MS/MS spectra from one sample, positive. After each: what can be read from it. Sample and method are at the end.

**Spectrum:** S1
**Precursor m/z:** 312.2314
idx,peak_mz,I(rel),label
1,130.0628,1,
2,158.0590,2,
3,159.0675,21,C10H9NO+•
4,160.0718,5,
5,161.0766,2,
6,172.0754,17,C11H10NO+ (C10H20 lost)
7,173.0790,4,
8,184.0749,4,C12H10NO+ (C9H20 lost)
9,185.0803,2,
10,186.0901,4,
11,187.0922,1,
12,198.0938,1,
13,199.0979,2,
14,200.1062,1,C13H14NO+ (C8H16 lost)
15,201.1182,1,
16,228.1388,1,C15H18NO+ (C6H12 lost)
17,242.1532,1,C16H20NO+ (C5H10 lost)
18,310.1746,2,
19,312.2316,100,C21H30NO+ precursor
END
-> Likely formula C21H29NO ([M+H]+, ion C21H30NO+). Likely class: Quinolines and derivatives. A better scan would help confirm this. Estimated probability 0.72. tR 8.0 min.
Possible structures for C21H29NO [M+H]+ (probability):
  CCCCCCCC=CCCCc1cc(=O)c2ccccc2[nH]1 (in silico) 6%
  2-(3'-(2'-hexylcyclopropyl)propyl)-4-hydroxyquinoline, CCCCCCC1CC1CCCc1cc(=O)c2ccccc2[nH]1 4%
  something else 90%

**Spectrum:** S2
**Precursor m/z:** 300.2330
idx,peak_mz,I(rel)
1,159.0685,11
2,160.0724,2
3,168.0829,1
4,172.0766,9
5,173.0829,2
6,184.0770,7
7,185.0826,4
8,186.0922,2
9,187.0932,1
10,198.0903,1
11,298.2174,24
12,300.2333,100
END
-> Candidate ion formulas, none certain: C20H30NO+, score 0.89. If right, neutral C20H29NO, [M+H]+. Under C20H30NO+: assigned ions: 186.0922 C12H12NO+, 172.0766 C11H10NO+. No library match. tR 8.1 min.

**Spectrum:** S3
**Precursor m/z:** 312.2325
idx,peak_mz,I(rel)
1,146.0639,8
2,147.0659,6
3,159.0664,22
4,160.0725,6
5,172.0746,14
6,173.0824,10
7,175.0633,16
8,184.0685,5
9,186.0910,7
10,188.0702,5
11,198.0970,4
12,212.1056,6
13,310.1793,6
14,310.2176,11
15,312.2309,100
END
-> Best ion formula, uncertain: C21H30NO+. A better scan would help confirm this. tR 8.1 min.

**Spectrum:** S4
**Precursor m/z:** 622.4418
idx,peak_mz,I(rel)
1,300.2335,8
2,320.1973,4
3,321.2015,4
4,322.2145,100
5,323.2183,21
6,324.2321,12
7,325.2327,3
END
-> Candidate ion formulas, none certain: C34H60N3O7+, score 0.12. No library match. tR 8.1 min.

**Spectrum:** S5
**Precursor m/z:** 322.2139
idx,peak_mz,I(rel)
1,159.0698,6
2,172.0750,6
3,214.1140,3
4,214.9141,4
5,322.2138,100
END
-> Composition C20H29NNaO+; not identified further. Another ion of the same compound would help confirm this. tR 8.1 min.

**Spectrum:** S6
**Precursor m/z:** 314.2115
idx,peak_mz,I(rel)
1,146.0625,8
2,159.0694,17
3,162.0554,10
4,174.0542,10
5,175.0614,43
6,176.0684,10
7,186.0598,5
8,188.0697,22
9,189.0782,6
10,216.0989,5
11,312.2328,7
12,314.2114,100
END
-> Best ion formula, uncertain: C20H28NO2+. The call may need more than this one scan. tR 8.2 min.

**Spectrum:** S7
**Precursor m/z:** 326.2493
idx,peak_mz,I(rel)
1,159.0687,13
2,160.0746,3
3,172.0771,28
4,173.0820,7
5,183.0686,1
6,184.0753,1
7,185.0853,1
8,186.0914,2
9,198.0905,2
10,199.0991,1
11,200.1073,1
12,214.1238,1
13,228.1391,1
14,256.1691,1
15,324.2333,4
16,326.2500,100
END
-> Likely formula C22H31NO ([M+H]+, ion C22H32NO+). tR 8.4 min.

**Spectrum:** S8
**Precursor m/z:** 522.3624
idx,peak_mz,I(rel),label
1,93.0717,3,
2,95.0874,6,
3,97.0645,4,
4,107.0873,4,
5,109.1012,3,
6,111.0451,3,
7,111.1159,4,C8H15+
8,129.0543,8,C6H9O3+
9,129.1290,4,
10,135.1169,31,C10H15+
11,136.1201,3,
12,147.0643,6,
13,153.1278,86,C10H17O+
14,154.1308,11,
15,164.0925,5,C6H14NO4+
16,171.1380,100,C10H19O2+
17,172.1405,16,
18,173.1409,4,
19,189.1488,53,C10H21O3+
20,190.1528,9,
21,260.1603,3,
22,323.2555,7,
23,324.2529,4,
24,341.2688,30,C20H37O4+ (C6H15NO5 lost)
25,342.2721,5,
26,359.2794,81,C20H39O5+ (C6H13NO4 lost)
27,360.2818,19,
28,361.2848,3,
END
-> Likely formula C26H48O9 ([M+NH4]+, ion C26H52NO9+). Likely class: Fatty Acyls. Estimated probability 1.00. tR 8.6 min.
Possible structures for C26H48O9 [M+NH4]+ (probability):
  Rha-C10-C10, CCCCCCCC(CC(=O)O)OC(=O)CC(CCCCCCC)OC1OC(C)C(O)C(O)C1O 30%
  something else 70%

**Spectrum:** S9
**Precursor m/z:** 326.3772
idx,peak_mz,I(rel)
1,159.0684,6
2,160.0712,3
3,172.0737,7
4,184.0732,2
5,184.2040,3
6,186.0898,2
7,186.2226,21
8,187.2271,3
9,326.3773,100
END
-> [M]+ of C22H48N: Didecyl-dimethylammonium, CCCCCCCCCC[N+](C)(C)CCCCCCCCCC, or an isomer much like it. tR 9.2 min.

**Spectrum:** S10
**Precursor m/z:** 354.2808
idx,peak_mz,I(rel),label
1,159.0687,5,C10H9NO+•
2,160.0748,1,
3,172.0764,19,C11H10NO+ (C13H26 lost)
4,173.0808,3,
5,174.0881,1,
6,185.0816,1,
7,186.0898,3,
8,187.0966,1,
9,214.1254,1,
10,228.1392,1,C15H18NO+ (C9H18 lost)
11,242.1521,1,
12,271.1961,1,
13,284.1981,1,
14,352.2603,2,
15,354.2807,100,C24H36NO+ precursor
END
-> Likely formula C24H35NO ([M+H]+, ion C24H36NO+). Likely class: Quinolines and derivatives. A better scan would help confirm this. Estimated probability 0.92. tR 9.3 min.
Possible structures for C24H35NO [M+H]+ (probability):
  CCCCCCCCC=CCCCCCc1cc(=O)c2ccccc2[nH]1 (in silico) 11%
  something else 89%

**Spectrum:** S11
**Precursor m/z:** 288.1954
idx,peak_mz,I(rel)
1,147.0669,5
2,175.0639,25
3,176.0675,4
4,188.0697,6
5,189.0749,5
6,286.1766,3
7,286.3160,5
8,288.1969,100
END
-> Candidate ion formulas, none certain: C18H26NO2+, score 0.44. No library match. tR 9.4 min.

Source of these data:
Organisms in the study include: Pseudomonas, Stenotrophomonas, Achromobacter
Acquired on: maXis
Study design: Microbial isolates from cystic fibrosis lungs (Pseudomonas, Stenotrophomonas, Achromobacter) were profiled by LC-MS. Runs include cultures on different media, with no defined treatment comparison.
Health: cystic fibrosis lung isolate
Material: bacterial culture
Dataset: MicrobialIsolates CFlungs
MassIVE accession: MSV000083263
